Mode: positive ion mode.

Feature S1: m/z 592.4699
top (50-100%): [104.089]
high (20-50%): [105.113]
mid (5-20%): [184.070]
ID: The ion is C32H67NO6P+. This scan alone may not settle the call. Some main peaks are unassigned, so the spectrum may be mixed. It comes off at 21.0 min.

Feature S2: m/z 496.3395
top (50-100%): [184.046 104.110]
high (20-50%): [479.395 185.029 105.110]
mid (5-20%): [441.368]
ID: Best ion formula, uncertain: C24H51NO7P+. Some main peaks are unassigned, so the spectrum may be mixed. It comes off at 21.0 min.

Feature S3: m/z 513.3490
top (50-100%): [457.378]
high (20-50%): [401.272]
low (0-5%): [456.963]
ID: Best ion formula, uncertain: C32H50O3P+. This scan alone may not settle the call. Some main peaks are unassigned, so the spectrum may be mixed. It comes off at 21.0 min.

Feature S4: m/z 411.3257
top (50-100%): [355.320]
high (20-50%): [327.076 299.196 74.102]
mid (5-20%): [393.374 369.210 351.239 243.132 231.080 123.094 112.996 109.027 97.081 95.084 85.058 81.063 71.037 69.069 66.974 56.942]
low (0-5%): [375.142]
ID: Best ion formula, uncertain: C28H43O2+. This scan alone may not settle the call. Some main peaks are unassigned, so the spectrum may be mixed. It comes off at 21.0 min.

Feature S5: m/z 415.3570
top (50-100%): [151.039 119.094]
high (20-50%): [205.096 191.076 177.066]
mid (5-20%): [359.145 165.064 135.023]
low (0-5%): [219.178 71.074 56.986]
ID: The ion is C28H47O2+. This scan alone may not settle the call. Some main peaks are unassigned, so the spectrum may be mixed. It comes off at 21.0 min.

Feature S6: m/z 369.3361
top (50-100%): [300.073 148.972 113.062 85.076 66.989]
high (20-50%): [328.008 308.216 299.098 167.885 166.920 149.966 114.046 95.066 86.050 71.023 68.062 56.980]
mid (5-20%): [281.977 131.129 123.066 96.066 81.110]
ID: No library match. No confident formula. It comes off at 21.0 min.

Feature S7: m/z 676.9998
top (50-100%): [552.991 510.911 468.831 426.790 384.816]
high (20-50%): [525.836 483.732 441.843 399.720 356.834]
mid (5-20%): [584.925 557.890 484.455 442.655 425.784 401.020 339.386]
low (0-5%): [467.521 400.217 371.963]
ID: Reads as inorganic or metal-containing ion. (p = 0.65). It comes off at 21.0 min.

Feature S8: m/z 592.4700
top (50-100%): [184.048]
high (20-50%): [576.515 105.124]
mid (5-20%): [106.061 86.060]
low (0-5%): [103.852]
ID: The ion is C32H67NO6P+. Class: Glycerophospholipids. This scan alone may not settle the call. (p = 0.98). It comes off at 21.0 min.
Peak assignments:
  m/z 86.060 C4H8NO+

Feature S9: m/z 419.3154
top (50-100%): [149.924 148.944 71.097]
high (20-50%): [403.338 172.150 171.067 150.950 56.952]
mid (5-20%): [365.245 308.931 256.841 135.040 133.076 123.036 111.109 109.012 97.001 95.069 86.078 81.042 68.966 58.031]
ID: Best ion formula, uncertain: C26H43O4+. This scan alone may not settle the call. Some main peaks are unassigned, so the spectrum may be mixed. It comes off at 21.0 min.

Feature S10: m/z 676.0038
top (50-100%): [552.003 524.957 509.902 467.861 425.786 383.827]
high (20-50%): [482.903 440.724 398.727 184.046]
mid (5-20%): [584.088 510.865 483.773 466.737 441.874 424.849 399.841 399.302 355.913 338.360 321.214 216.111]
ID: Reads as inorganic or metal-containing ion. (p = 0.65). It comes off at 21.0 min.

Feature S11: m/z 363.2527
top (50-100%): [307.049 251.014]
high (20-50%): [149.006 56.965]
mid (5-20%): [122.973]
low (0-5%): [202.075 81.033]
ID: Best ion formula, uncertain: C22H35O4+. Some main peaks are unassigned, so the spectrum may be mixed. It comes off at 21.0 min.

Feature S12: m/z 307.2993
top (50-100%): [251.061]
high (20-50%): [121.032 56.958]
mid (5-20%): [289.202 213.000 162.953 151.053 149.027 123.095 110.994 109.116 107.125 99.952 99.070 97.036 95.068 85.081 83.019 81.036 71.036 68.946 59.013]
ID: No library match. No confident formula. It comes off at 21.0 min.

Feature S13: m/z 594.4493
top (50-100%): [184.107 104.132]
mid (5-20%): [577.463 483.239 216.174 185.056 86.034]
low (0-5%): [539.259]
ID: The ion is C31H65NO7P+. This scan alone may not settle the call. Some main peaks are unassigned, so the spectrum may be mixed. It comes off at 21.0 min.

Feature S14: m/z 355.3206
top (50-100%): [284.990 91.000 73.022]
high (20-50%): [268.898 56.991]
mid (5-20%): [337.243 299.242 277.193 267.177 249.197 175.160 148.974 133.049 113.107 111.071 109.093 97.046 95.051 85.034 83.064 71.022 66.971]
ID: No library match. No confident formula. It comes off at 21.0 min.

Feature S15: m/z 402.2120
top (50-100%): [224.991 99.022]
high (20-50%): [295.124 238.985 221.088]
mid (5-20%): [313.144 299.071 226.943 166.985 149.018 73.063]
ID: Reads as siloxane background ion. This scan alone may not settle the call. (p = 0.93). It comes off at 21.0 min.

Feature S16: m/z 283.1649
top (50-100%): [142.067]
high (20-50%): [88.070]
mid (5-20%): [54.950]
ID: Best ion formula, uncertain: C14H23N2O4+. This scan alone may not settle the call. Some main peaks are unassigned, so the spectrum may be mixed. It comes off at 21.0 min.

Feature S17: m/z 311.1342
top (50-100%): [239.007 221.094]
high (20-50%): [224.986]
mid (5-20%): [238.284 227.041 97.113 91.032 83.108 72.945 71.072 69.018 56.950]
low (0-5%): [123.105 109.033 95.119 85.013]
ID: Reads as siloxane background ion. This scan alone may not settle the call. (p = 0.93). It comes off at 21.0 min.

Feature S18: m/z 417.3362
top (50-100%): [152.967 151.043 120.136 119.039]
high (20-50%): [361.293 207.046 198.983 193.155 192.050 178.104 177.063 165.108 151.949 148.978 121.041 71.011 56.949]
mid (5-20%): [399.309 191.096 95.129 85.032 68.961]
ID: Best ion formula, uncertain: C27H45O3+. Some main peaks are unassigned, so the spectrum may be mixed. It comes off at 21.0 min.

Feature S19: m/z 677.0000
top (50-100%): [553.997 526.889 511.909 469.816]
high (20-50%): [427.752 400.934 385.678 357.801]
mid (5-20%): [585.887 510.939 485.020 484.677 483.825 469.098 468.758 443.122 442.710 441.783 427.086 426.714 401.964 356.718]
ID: Reads as inorganic or metal-containing ion. (p = 0.65). It comes off at 21.0 min.

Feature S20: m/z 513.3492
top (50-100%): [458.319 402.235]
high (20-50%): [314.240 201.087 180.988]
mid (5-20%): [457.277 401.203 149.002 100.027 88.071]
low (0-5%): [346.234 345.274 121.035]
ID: Best ion formula, uncertain: C32H50O3P+. This scan alone may not settle the call. It comes off at 21.0 min.

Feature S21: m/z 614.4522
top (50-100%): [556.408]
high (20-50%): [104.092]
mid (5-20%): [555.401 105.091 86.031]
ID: A weak lead: LPC O-24:1, C32H66NO6P, [M+Na]+. This scan alone may not settle the call. (p = 0.56). It comes off at 21.1 min.
Peak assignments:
  m/z 105.091 C5H13O2+
  m/z 556.408 C29H60NNaO5P+ (loss of C3H6O)

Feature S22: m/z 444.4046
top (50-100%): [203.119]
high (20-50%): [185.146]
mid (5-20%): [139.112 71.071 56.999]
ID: Best ion formula, uncertain: C26H54NO4+. This scan alone may not settle the call. Some main peaks are unassigned, so the spectrum may be mixed. It comes off at 21.1 min.

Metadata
Sample origin: Homo sapiens
Acquired on: Orbitrap Eclipse
This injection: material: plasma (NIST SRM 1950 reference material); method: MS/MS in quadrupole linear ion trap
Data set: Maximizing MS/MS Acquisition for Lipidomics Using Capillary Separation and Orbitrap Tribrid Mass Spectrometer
